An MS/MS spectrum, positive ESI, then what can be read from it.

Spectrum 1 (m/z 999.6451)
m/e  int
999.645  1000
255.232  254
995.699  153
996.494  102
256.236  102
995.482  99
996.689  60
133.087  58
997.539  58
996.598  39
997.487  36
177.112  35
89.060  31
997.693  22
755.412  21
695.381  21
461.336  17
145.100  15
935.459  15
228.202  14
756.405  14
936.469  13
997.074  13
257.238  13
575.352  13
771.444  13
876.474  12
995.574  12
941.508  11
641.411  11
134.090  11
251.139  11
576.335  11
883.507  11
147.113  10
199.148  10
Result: Best ion formula, uncertain: C48H96NaO19+. Another ion of the same compound would help confirm this. RT 6.8 min.

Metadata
Organism: Homo sapiens
Mass spectrometer: maXis
Study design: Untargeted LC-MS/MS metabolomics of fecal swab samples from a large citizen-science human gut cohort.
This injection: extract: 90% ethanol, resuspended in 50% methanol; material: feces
Dataset: AmericanGut3K dataset
Tags: Fecal
Accession: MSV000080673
